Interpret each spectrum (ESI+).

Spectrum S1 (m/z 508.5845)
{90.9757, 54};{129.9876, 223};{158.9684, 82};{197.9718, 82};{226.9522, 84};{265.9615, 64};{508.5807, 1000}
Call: Reads as inorganic or metal-containing ion. Eluted at 12.1 min.

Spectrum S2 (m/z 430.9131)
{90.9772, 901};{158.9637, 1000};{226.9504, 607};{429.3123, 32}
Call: Likely salt cluster ion: C6H6O12Na7+. Eluted at 12.1 min.

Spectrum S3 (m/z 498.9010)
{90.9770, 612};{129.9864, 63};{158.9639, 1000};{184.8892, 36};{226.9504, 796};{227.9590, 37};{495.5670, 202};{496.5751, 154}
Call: Likely salt cluster ion: C7H3O10F6Na6+. Eluted at 12.1 min.

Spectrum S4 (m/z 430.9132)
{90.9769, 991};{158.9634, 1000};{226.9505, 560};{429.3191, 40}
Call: Likely salt cluster ion: C6H6O12Na7+. Eluted at 12.1 min.

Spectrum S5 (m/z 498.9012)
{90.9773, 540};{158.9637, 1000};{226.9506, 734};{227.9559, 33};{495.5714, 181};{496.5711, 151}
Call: Likely salt cluster ion: C7H3O10F6Na6+. Eluted at 12.1 min.

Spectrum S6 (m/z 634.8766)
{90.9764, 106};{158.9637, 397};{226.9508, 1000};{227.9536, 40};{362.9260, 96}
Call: Reads as inorganic or metal-containing ion. Eluted at 12.2 min.

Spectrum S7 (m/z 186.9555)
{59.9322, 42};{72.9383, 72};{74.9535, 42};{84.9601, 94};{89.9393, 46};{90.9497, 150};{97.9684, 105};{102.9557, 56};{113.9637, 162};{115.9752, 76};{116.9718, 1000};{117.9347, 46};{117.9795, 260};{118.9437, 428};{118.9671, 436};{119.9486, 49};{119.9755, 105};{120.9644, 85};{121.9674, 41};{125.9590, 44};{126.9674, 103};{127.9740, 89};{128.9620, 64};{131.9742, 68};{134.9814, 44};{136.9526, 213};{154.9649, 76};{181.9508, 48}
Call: Reads as inorganic or metal-containing ion. Eluted at 12.4 min.

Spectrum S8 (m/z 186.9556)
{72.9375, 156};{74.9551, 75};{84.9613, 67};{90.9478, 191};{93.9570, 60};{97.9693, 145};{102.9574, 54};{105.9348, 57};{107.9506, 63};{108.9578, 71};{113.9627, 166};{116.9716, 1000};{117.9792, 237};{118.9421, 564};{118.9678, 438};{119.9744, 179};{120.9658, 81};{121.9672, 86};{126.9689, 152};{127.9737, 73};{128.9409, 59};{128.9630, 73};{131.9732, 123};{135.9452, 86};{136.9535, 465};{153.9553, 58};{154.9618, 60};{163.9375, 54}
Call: Reads as inorganic or metal-containing ion. Eluted at 12.5 min.

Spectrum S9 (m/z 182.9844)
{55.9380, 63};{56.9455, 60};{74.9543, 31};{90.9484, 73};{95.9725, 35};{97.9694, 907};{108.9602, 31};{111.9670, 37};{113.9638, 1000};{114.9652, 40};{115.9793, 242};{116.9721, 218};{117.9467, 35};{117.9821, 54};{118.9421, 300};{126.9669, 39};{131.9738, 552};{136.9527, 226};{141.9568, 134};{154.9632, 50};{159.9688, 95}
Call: Reads as inorganic or metal-containing ion. Eluted at 12.5 min.

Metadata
Sample origin: Mus musculus
Acquired on: impact
Preparation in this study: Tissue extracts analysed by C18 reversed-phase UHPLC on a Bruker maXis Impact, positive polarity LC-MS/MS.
Run details: treatment: GBS colonization; material: vagina; method: C18 RP-UHPLC positive maXis Impact
